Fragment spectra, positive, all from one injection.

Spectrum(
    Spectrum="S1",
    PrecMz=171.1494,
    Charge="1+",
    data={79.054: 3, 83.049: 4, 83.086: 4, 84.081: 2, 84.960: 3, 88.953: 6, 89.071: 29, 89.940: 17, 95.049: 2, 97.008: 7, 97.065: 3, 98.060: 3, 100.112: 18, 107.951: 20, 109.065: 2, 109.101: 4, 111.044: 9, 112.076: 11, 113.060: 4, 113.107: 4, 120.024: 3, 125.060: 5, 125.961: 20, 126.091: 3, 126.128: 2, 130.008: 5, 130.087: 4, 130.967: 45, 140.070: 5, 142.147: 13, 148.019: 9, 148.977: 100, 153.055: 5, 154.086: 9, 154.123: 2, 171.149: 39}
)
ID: Ion C9H19N2O+, likely [M+H]+ of C9H18N2O; structure open. Some main peaks are unassigned, so the spectrum may be mixed. Eluted at 2.6 min.

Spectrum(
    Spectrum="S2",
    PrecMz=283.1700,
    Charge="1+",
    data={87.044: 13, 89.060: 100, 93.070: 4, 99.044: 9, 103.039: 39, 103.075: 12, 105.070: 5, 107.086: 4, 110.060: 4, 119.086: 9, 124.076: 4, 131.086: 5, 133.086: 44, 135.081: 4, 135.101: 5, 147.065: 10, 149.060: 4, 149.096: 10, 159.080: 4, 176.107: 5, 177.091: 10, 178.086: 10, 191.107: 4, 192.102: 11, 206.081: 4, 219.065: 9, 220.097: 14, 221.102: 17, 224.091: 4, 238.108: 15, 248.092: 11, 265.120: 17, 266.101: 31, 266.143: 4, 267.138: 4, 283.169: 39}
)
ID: By mass alone: 135.101 C6H15O3+, 131.086 C10H11+, 119.086 C9H11+, 89.060 C4H9O2+, 87.044 C4H7O2+. Possible markers: 89.060 (polyethylene glycol unit). Formula: undetermined. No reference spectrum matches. Eluted at 2.6 min.

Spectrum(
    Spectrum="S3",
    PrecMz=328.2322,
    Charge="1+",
    data={89.060: (99, "C4H9O2+"), 95.049: (13, "C6H7O+"), 98.984: 28, 99.044: (12, "C5H7O2+"), 107.086: (12, "C8H11+"), 109.065: (13, "C7H9O+"), 111.044: (11, "C6H7O2+"), 118.086: 42, 124.076: 12, 133.086: (89, "C6H13O3+"), 136.076: 13, 151.076: (11, "C9H11O2+"), 153.055: (12, "C8H9O3+"), 159.081: (14, "C11H11O+"), 163.076: (27, "C10H11O2+"), 166.087: (13, "C9H12NO2+"), 175.076: 29, 175.111: (11, "C12H15O+"), 177.112: (26, "C8H17O4+"), 179.070: 13, 187.074: 11, 191.070: 16, 201.091: 15, 203.106: 11, 219.102: 29, 229.085: 12, 247.097: 41, 265.106: 16, 275.090: 15, 283.175: (100, "C12H27O7+"), 293.104: 35, 294.098: 15, 310.092: 30, 310.128: 32, 311.126: 54, 312.106: 13}
)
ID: Ion formula probably C14H34NO7+. Class: Organooxygen compounds. This scan alone may not settle the call. Eluted at 2.6 min.

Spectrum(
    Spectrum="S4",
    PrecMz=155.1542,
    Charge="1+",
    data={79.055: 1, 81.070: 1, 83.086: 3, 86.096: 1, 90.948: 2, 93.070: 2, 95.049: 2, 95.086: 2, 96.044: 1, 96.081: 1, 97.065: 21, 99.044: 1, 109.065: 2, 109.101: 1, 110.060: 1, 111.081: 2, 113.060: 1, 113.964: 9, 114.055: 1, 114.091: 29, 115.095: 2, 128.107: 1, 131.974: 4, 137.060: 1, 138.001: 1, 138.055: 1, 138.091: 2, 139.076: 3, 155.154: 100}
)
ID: By mass alone: 95.086 C7H11+, 83.086 C6H11+. Formula: undetermined. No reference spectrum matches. Eluted at 2.6 min.

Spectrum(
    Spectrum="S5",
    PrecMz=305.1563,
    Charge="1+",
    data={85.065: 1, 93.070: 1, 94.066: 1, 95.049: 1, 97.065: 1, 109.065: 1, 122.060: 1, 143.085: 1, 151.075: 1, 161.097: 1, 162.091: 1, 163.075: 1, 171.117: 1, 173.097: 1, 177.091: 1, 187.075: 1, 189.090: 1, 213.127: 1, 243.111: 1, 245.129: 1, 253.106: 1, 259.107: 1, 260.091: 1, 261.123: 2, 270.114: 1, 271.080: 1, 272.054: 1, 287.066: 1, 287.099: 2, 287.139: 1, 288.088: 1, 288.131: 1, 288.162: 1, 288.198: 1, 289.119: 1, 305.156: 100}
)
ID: Ion formula probably C12H26NaO7+. This ion alone may not settle the call. Eluted at 2.7 min.

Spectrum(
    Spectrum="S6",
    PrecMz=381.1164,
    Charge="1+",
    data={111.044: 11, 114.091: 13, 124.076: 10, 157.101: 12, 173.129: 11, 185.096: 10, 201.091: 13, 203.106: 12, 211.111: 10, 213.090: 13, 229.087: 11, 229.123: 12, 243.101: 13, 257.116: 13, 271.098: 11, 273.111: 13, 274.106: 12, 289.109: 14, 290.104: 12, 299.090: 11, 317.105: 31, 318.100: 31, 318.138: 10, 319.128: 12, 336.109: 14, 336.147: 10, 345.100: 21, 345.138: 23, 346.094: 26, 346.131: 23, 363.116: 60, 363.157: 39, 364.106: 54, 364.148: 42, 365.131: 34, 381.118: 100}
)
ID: Likely metal adduct ion. Eluted at 2.7 min.

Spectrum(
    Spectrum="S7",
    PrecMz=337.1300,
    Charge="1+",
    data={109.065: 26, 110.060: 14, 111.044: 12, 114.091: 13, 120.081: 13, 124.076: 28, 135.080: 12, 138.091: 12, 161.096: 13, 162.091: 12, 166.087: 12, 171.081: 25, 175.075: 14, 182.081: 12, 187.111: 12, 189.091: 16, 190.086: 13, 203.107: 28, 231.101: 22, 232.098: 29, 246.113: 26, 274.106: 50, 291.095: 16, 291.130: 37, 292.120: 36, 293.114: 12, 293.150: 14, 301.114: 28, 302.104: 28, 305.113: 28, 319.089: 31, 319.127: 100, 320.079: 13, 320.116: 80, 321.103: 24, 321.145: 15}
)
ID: By mass alone: 120.081 C8H10N+. Formula: undetermined. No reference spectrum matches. Eluted at 2.7 min.

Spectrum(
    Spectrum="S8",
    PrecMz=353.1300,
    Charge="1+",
    data={136.076: 10, 157.102: 11, 159.081: 11, 161.060: (13, "C10H9O2+"), 164.070: (11, "C9H10NO2+"), 173.096: 23, 185.096: 11, 187.076: 12, 187.112: 11, 199.112: 11, 201.091: 13, 215.107: 13, 227.106: (11, "C15H15O2+"), 230.141: 21, 243.101: 27, 244.098: 20, 246.112: 21, 262.108: (23, "C14H16NO4+"), 271.097: (24, "C16H15O4+"), 272.092: (26, "C15H14NO4+"), 289.111: 28, 290.103: 41, 292.121: 11, 293.113: 11, 307.123: (28, "C16H17F2N2O2+"), 308.115: (35, "C15H17FN2O4+•"), 317.109: (36, "C17H15F2N2O2+"), 318.099: 42, 318.135: 12, 319.126: 12, 335.122: (87, "C17H17F2N2O3+"), 335.158: 14, 336.109: 97, 336.147: 31, 337.136: 24, 353.131: (100, "C17H19F2N2O4+ (precursor)")}
)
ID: Ion formula probably C17H19F2N2O4+. This scan alone may not settle the call. Eluted at 2.7 min.

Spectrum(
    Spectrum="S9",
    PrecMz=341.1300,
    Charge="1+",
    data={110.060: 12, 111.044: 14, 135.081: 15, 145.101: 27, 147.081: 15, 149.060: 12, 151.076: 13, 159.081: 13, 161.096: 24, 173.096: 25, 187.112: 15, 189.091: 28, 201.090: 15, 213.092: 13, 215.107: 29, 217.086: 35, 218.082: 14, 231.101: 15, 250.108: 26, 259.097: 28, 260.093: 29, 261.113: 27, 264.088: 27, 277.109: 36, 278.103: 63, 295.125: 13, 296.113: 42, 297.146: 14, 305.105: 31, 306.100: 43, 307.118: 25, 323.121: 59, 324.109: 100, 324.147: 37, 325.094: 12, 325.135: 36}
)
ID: Precursor loses H2O to 323.121, CH2O2 to 295.125. By mass alone: 145.101 C11H13+. Formula: undetermined. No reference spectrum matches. Eluted at 2.7 min.

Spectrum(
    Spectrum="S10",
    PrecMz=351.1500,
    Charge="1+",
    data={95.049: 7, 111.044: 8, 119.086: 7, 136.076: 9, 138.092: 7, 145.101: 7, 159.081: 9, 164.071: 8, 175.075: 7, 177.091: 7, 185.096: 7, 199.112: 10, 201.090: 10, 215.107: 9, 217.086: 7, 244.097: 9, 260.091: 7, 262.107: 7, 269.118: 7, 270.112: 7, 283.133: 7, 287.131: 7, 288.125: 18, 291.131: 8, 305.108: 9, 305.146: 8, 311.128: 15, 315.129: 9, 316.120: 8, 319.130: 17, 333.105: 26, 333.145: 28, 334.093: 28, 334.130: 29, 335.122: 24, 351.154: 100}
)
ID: Precursor loses 2 H2O to 315.129, CH2O2 to 305.146, C2H6O to 305.108, C2H4O2 to 291.131. By mass alone: 119.086 C9H11+. Formula: undetermined. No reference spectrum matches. Eluted at 2.7 min.

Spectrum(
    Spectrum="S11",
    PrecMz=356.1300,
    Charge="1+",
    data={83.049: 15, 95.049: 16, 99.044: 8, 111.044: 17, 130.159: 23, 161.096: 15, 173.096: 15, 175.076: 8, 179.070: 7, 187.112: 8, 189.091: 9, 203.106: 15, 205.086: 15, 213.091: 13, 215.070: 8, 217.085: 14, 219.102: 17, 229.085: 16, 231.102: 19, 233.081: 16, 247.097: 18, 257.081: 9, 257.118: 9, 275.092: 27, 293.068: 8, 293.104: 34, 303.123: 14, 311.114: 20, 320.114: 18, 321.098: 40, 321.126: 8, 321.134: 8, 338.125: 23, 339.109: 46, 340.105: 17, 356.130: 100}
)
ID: Likely metal adduct ion. Eluted at 2.7 min.

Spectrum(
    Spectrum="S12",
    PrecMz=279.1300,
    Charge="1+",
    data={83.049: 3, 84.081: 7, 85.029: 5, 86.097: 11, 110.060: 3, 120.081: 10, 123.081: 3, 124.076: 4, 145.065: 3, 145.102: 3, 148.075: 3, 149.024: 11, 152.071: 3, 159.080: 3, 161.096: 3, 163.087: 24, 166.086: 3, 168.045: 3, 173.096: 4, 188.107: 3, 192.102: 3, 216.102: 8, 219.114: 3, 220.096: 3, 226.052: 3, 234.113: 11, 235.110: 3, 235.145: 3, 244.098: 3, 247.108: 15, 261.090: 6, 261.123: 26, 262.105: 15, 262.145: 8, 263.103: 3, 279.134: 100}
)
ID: Precursor loses NH3 to 262.105. By mass alone: 120.081 C8H10N+, 86.097 C5H12N+, 85.029 C4H5O2+, 84.081 C5H10N+. Possible markers: 120.081 (phenylalanine immonium), 86.097 (leucine or isoleucine immonium), 84.081 (lysine or pipecolate immonium). Formula: undetermined. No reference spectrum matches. Eluted at 2.7 min.

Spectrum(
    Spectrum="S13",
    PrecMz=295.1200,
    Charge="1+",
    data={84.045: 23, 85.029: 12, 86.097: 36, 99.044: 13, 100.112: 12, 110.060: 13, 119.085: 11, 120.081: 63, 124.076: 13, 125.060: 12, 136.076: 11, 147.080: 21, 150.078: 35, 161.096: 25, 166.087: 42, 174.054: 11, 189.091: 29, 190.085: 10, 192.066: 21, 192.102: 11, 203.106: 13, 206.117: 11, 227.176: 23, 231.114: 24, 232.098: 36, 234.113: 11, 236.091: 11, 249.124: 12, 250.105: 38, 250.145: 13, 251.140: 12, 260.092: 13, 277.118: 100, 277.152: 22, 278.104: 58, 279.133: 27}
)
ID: By mass alone: 120.081 C8H10N+, 119.085 C9H11+, 100.112 C6H14N+, 86.097 C5H12N+, 85.029 C4H5O2+, 84.045 C4H6NO+. Possible markers: 120.081 (phenylalanine immonium), 86.097 (leucine or isoleucine immonium), 84.045 (glutamate or glutamine fragment). Formula: undetermined. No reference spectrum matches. Eluted at 2.7 min.

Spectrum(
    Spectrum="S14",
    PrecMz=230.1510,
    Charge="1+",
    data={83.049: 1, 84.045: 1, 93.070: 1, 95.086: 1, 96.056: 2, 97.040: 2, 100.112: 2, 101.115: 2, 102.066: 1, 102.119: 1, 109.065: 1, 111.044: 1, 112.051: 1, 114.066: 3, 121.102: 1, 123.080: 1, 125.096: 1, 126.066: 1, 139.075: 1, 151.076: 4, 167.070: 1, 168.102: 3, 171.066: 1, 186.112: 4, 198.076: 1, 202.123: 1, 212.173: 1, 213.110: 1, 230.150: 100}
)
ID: By mass alone: 126.066 C5H8N3O+, 121.102 C9H13+, 100.112 C6H14N+, 97.040 C4H5N2O+, 95.086 C7H11+, 93.070 C7H9+, 84.045 C4H6NO+. Possible markers: 84.045 (glutamate or glutamine fragment). Formula: undetermined. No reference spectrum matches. Eluted at 2.7 min.

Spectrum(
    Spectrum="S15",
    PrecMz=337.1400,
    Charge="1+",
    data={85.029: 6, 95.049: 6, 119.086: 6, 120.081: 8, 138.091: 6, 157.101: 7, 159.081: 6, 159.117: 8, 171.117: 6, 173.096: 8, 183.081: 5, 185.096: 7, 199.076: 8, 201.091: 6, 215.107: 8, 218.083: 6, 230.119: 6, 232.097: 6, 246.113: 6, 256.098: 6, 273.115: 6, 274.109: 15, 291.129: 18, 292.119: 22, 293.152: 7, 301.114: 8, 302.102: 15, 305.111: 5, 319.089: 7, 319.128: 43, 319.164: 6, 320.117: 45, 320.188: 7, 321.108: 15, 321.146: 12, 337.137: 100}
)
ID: Precursor loses H2O + NH3 to 302.102, CO2 to 293.152, CH3NO to 292.119. By mass alone: 171.117 C13H15+, 159.117 C12H15+, 157.101 C12H13+, 120.081 C8H10N+, 119.086 C9H11+, 85.029 C4H5O2+. Possible markers: 120.081 (phenylalanine immonium). Formula: undetermined. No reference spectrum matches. Eluted at 2.8 min.

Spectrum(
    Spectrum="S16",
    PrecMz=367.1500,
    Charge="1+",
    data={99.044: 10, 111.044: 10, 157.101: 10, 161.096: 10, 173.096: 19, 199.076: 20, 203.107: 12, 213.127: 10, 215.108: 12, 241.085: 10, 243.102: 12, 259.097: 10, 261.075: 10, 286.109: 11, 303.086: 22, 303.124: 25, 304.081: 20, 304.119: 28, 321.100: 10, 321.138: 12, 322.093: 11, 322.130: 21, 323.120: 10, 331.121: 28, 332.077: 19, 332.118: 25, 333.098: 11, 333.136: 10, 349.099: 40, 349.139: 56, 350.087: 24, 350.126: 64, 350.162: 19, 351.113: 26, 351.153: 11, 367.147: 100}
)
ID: Precursor loses H2O to 349.139, CH3NO to 322.130, C2H7N to 322.093. By mass alone: 157.101 C12H13+. Formula: undetermined. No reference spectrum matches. Eluted at 2.8 min.

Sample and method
Source given for the study: environmental samples
Acquired on: Q Exactive
Preparation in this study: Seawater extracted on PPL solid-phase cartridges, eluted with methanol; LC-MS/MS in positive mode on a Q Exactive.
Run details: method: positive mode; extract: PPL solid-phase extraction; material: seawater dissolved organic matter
Dataset: Marine DOM Hawaii K-Bay Survey
